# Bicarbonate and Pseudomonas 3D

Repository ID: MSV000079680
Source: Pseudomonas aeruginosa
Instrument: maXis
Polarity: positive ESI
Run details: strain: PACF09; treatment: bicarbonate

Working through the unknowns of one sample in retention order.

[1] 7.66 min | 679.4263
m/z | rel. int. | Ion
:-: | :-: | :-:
293.1242 | 0.62 | C12H21O8+
276.1144 | 0.23 | 
275.1131 | 0.51 | C12H19O7+
257.1020 | 0.63 | C12H17O6+
240.0914 | 0.25 | C19H12+•
239.0914 | 0.67 | C12H15O5+
200.1743 | 0.20 | 
199.1688 | 1.00 | C12H23O2+
181.1587 | 0.80 | C12H21O+
171.1390 | 0.84 | C10H19O2+
163.1491 | 0.63 | C12H19+
153.1275 | 0.78 | C10H17O+
147.0655 | 0.37 | C6H11O4+
135.1163 | 0.41 | C10H15+
129.0550 | 0.50 | C6H9O3+
125.0966 | 0.20 | C8H13O+
113.0587 | 0.41 | C6H9O2+
111.0420 | 0.27 | 
Annotation: [M+H]+ of C34H62O13; a weak lead is CCCCCCCCCC(CC(=O)OC(CCCCCCC)CC(=O)O)OC1OC(C)C(O)C(O)C1OC1OC(C)C(O)C(O)C1O or something close to it. Class: Fatty Acyls. (p = 0.52).
Possible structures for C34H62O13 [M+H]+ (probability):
- CCCCCCCCCC(CC(=O)OC(CCCCCCC)CC(=O)O)OC1OC(C)C(O)C(O)C1OC1OC(C)C(O)C(O)C1O 0.18
- CCCCCCCCCC(CC(=O)O)OC(=O)CC(CCCCCCC)OC1OC(C)C(O)C(O)C1OC1OC(C)C(O)C(O)C1O 0.14
- not listed 0.68

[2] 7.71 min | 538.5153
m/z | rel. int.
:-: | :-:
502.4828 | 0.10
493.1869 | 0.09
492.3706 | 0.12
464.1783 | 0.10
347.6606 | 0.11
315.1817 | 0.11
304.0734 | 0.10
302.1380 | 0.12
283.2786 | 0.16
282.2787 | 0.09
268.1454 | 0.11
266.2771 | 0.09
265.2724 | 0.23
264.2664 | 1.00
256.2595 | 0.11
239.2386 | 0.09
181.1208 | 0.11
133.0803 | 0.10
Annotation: Ion formula probably C34H68NO3+. A better scan would help confirm this.

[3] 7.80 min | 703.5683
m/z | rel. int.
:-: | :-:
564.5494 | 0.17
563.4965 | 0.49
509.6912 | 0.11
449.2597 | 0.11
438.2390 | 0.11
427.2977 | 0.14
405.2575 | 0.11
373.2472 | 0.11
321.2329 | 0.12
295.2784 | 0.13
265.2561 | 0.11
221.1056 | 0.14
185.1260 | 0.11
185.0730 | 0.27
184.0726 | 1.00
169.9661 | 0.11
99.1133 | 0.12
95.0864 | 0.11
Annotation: Fragments with one fitting formula: 95.0864 C7H11+.

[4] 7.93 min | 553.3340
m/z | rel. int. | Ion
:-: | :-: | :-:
553.3322 | 1.00 | C28H50NaO9+ (precursor)
416.2477 | 0.12 | 
408.2759 | 0.21 | 
407.2764 | 0.60 | C22H40NaO5+
397.1358 | 0.12 | 
357.1899 | 0.47 | 
321.1527 | 0.13 | 
312.2598 | 0.13 | 
311.2595 | 0.15 | C19H35O3+
288.1931 | 0.12 | 
284.1580 | 0.13 | 
264.2669 | 0.13 | 
213.0001 | 0.13 | C6H6NaO7+
211.1291 | 0.75 | C10H20NaO3+
209.1218 | 0.15 | 
154.1308 | 0.12 | 
137.0305 | 0.13 | 
123.1137 | 0.12 | 
Annotation: Likely formula C28H50O9 ([M+Na]+, ion C28H50NaO9+). Class: Fatty Acyls. A better scan would help confirm this. (p = 0.91).
Possible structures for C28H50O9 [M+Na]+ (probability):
- CCCCCCC=CCC(CC(=O)OC(CCCCCCC)CC(=O)O)OC1OC(C)C(O)C(O)C1O 0.11
- CCCCCCCC=CC(CC(=O)O)OC(=O)CC(CCCCCCC)OC1OC(C)C(O)C(O)C1O (in silico) 0.10
- not listed 0.79

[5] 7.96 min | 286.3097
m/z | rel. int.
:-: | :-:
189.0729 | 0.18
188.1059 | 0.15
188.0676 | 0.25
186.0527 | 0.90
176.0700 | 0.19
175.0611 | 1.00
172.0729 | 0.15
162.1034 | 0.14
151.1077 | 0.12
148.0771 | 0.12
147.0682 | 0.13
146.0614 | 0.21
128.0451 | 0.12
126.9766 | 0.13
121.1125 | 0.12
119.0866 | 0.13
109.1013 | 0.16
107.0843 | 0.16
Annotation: Unassigned.

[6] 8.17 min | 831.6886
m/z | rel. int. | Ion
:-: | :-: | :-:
831.6886 | 0.13 | C47H96N2O7P+ (precursor)
814.6793 | 0.07 | 
693.4269 | 0.06 | 
690.7320 | 0.06 | 
577.5136 | 0.06 | 
529.3126 | 0.07 | 
489.2925 | 0.06 | 
458.2916 | 0.06 | 
379.2545 | 0.06 | 
332.1780 | 0.06 | 
329.2067 | 0.06 | 
311.3119 | 0.07 | 
186.0781 | 0.10 | 
185.0760 | 0.12 | 
184.0737 | 1.00 | C5H15NO4P+
120.0800 | 0.06 | C8H10N+
105.1065 | 0.06 | 
103.8894 | 0.06 | 
Annotation: Ion formula probably C47H96N2O7P+. A better scan would help confirm this. (p = 0.68)

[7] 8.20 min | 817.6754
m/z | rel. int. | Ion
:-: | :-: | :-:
799.8080 | 0.10 | 
633.5948 | 0.07 | 
560.5074 | 0.15 | 
521.2573 | 0.07 | 
521.1710 | 0.07 | 
467.1480 | 0.07 | 
446.0629 | 0.07 | 
436.2808 | 0.08 | 
419.2451 | 0.09 | 
311.2484 | 0.07 | 
287.1710 | 0.07 | C10H28N2O5P+
185.0988 | 0.07 | 
185.0704 | 0.12 | C11H9N2O+
184.0727 | 1.00 | C5H15NO4P+
183.9431 | 0.07 | 
104.0007 | 0.07 | 
94.0251 | 0.07 | 
86.0929 | 0.07 | 
Annotation: Ion formula probably C46H94N2O7P+. A better scan would help confirm this. (p = 0.68)

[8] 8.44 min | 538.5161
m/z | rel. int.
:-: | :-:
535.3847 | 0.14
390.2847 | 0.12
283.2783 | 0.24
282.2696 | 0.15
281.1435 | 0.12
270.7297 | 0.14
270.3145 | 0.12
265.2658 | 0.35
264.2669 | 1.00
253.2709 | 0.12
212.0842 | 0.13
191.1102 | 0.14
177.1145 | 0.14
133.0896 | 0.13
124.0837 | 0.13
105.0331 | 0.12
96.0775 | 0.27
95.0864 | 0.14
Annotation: Composition C34H68NO3+; not identified further. A better scan would help confirm this. Some main peaks are unassigned, so the spectrum may be mixed.

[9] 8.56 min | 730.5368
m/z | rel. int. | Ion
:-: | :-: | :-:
593.5614 | 0.09 | 
591.5211 | 0.17 | 
590.5248 | 0.21 | 
589.5218 | 0.59 | C38H69O4+
465.2532 | 0.09 | 
461.2002 | 0.09 | 
459.2487 | 0.09 | C23H40O7P+
392.3208 | 0.08 | 
377.3028 | 0.10 | C24H41O3+
361.1724 | 0.08 | 
359.2408 | 0.08 | 
337.0935 | 0.08 | 
335.2239 | 0.09 | 
319.1674 | 0.09 | 
293.2015 | 0.08 | 
185.0705 | 0.14 | 
184.0720 | 1.00 | C5H15NO4P+
124.9997 | 0.09 | C2H6O4P+
Annotation: Ion formula probably C40H77NO8P+. Class: Glycerophospholipids. (p = 0.82)

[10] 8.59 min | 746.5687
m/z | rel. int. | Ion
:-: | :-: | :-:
606.5510 | 0.34 | 
605.5464 | 0.23 | C39H73O4+
604.5378 | 0.34 | C35H75NO4P+
603.5306 | 0.34 | C39H71O4+
421.2541 | 0.19 | 
419.3265 | 0.12 | C23H48O4P+
407.3165 | 0.11 | C25H43O4+
394.3236 | 0.12 | 
377.2617 | 0.14 | 
376.2931 | 0.11 | 
373.2623 | 0.19 | 
311.2982 | 0.12 | 
281.2565 | 0.13 | 
277.0056 | 0.13 | 
265.2502 | 0.21 | C18H33O+
184.0708 | 1.00 | 
128.0607 | 0.12 | C10H8+•
109.1012 | 0.11 | C8H13+
Annotation: Ion formula probably C41H81NO8P+. (p = 0.79)

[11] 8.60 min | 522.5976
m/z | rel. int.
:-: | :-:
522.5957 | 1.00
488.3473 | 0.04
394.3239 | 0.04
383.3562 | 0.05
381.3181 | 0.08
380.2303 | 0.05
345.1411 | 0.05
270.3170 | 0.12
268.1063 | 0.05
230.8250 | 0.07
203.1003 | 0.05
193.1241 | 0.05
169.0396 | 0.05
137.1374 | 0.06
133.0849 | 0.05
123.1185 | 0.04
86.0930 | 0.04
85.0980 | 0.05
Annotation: Ion formula probably C36H76N+.

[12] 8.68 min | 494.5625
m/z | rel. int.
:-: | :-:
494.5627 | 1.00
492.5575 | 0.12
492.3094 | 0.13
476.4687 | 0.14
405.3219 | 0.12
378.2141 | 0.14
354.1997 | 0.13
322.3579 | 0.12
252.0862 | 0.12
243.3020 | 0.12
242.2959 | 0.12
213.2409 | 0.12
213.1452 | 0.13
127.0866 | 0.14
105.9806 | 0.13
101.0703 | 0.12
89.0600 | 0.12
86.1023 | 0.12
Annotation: Ion formula probably C34H72N+. A better scan would help confirm this. Some main peaks are unassigned, so the spectrum may be mixed.

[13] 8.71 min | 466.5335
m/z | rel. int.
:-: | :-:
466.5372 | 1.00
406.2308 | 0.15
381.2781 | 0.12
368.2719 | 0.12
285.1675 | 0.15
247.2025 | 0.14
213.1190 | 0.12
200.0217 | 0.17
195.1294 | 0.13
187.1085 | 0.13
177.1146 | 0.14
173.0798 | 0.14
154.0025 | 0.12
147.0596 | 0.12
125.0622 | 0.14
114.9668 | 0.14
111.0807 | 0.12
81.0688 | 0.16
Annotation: Ion formula probably C32H68N+. A better scan would help confirm this. Some main peaks are unassigned, so the spectrum may be mixed.

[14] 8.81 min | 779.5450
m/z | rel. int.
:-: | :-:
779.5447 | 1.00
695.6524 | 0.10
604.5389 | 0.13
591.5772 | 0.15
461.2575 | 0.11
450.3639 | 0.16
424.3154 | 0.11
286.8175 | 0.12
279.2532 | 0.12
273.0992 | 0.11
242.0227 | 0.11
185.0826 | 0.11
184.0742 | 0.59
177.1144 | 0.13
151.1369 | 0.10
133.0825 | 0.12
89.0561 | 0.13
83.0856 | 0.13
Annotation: Fragments with one fitting formula: 83.0856 C6H11+.

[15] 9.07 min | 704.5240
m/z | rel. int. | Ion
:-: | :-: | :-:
565.5073 | 0.04 | 
564.5116 | 0.08 | 
563.5076 | 0.17 | 
562.4811 | 0.05 | C35H64NO4+
541.1169 | 0.04 | 
433.3284 | 0.05 | 
406.2925 | 0.04 | 
405.2846 | 0.07 | 
395.2759 | 0.04 | C23H39O5+
393.2906 | 0.04 | 
392.1443 | 0.04 | 
375.2905 | 0.04 | 
335.2221 | 0.05 | C20H31O4+
221.1795 | 0.04 | 
211.2108 | 0.05 | 
185.0776 | 0.12 | 
184.0740 | 1.00 | 
83.0857 | 0.04 | C6H11+
Annotation: Ion formula probably C38H75NO8P+. Class: Glycerophospholipids. (p = 0.84)

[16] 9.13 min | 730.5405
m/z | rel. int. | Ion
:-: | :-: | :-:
602.3698 | 0.08 | 
593.6639 | 0.09 | 
591.5190 | 0.09 | 
590.5215 | 0.25 | 
589.5169 | 0.58 | C38H69O4+
464.9066 | 0.08 | 
461.3134 | 0.09 | 
446.1054 | 0.09 | 
405.3072 | 0.08 | 
375.2843 | 0.12 | 
328.2263 | 0.09 | 
326.3887 | 0.09 | 
294.3031 | 0.09 | 
285.1807 | 0.08 | C12H30O5P+
237.2109 | 0.08 | 
185.0936 | 0.08 | C6H18O4P+
184.0721 | 1.00 | C5H15NO4P+
135.1229 | 0.09 | 
Annotation: Ion formula probably C40H77NO8P+. Class: Glycerophospholipids. (p = 0.81)

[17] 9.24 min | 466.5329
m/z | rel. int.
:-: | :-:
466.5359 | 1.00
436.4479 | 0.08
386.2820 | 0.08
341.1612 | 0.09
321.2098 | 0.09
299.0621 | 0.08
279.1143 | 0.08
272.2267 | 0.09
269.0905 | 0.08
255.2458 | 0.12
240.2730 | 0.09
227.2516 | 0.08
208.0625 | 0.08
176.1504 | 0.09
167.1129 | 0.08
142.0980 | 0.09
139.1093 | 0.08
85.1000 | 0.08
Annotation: Ion formula probably C32H68N+. A better scan would help confirm this.

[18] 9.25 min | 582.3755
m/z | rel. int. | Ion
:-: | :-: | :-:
579.5282 | 0.11 | 
477.3345 | 0.20 | C25H50O6P+
410.3846 | 0.18 | 
410.0540 | 0.12 | 
398.3716 | 0.21 | 
397.3658 | 1.00 | C25H49O3+
305.2083 | 0.12 | C19H29O3+
301.1952 | 0.11 | C23H25+
301.1312 | 0.17 | 
288.1918 | 0.34 | 
227.1018 | 0.12 | 
184.0712 | 0.26 | 
163.1251 | 0.11 | 
155.0084 | 0.35 | 
111.0786 | 0.11 | 
95.0846 | 0.15 | C7H11+
88.0412 | 0.16 | 
83.0912 | 0.14 | 
Annotation: Tentatively the lipid PS O-22:0 (C28H56NO9P, [M+H]+). A better scan would help confirm this. (p = 0.54)

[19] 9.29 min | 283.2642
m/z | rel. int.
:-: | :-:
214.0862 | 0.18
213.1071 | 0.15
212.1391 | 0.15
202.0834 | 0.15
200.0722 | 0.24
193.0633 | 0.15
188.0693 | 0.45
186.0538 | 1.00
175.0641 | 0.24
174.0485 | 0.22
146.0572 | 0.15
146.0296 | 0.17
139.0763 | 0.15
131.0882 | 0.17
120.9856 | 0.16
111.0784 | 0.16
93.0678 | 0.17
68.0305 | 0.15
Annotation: Ion formula probably C18H35O2+. A better scan would help confirm this. Some main peaks are unassigned, so the spectrum may be mixed.

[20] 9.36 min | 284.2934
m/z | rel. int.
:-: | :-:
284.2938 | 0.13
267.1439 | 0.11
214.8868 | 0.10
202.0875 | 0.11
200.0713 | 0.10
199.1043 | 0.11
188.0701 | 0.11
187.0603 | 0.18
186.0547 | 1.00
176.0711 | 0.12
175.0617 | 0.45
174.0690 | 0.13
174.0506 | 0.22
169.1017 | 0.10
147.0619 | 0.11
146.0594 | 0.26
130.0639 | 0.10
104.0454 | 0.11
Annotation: Ion formula probably C18H38NO+. A better scan would help confirm this. Some main peaks are unassigned, so the spectrum may be mixed.

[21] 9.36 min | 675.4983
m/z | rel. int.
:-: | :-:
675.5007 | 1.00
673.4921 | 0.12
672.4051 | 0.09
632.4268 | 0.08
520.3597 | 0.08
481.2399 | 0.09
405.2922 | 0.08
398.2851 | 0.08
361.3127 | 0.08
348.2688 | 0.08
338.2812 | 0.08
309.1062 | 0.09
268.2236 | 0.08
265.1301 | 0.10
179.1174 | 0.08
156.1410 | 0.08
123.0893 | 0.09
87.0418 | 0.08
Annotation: Ion formula probably C37H72O8P+. This ion alone may not settle the call.

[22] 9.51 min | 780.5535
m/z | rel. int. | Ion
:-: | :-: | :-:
780.5571 | 0.16 | C44H79NO8P+ (precursor)
721.4713 | 0.17 | 
683.5381 | 0.09 | C40H76O6P+
637.8874 | 0.09 | 
597.4901 | 0.09 | 
593.5479 | 0.11 | C38H73O4+
592.5347 | 0.18 | 
591.5865 | 0.10 | C43H75+
503.3746 | 0.09 | C31H51O5+
417.3390 | 0.09 | 
195.0148 | 0.18 | 
184.0725 | 1.00 | C5H15NO4P+
166.0653 | 0.09 | C12H8N+
151.1493 | 0.09 | 
146.9812 | 0.20 | 
124.0833 | 0.09 | 
99.1134 | 0.08 | 
85.1073 | 0.12 | 
Annotation: Probably PC 36:5, C44H78NO8P, as [M+H]+. (p = 0.74)

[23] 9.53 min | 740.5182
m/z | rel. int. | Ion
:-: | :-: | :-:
740.5176 | 0.43 | C39H76NNaO8P+ (precursor)
698.4897 | 0.12 | 
697.4710 | 0.46 | 
682.4854 | 0.14 | 
681.5124 | 0.13 | 
680.4998 | 0.14 | 
603.5356 | 0.70 | 
599.4973 | 0.37 | C37H68NaO4+
597.4947 | 0.14 | C34H71NaO4P+
578.5308 | 0.16 | 
577.5155 | 0.24 | 
441.2444 | 0.12 | 
415.2213 | 0.13 | 
311.2960 | 0.18 | C20H39O2+
164.0083 | 1.00 | C2H8NNaO4P+
138.0562 | 0.14 | 
121.0994 | 0.12 | 
120.9650 | 0.33 | 
Annotation: Probably PE 34:1, C39H76NO8P, as [M+Na]+. (p = 0.74)

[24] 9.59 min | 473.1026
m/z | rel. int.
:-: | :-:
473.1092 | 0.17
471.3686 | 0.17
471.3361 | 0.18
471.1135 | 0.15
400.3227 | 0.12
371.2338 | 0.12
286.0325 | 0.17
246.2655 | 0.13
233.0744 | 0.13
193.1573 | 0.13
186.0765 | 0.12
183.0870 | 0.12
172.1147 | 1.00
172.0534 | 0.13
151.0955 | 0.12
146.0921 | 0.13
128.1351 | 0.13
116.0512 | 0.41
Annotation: Unknown.

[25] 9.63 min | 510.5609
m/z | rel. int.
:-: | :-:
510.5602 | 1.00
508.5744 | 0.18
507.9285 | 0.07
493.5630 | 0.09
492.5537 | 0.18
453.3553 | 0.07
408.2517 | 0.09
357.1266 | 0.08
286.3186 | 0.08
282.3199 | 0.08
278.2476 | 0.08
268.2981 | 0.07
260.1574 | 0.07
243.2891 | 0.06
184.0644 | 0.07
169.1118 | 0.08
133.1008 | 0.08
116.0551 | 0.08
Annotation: Ion formula probably C34H72NO+. A better scan would help confirm this.
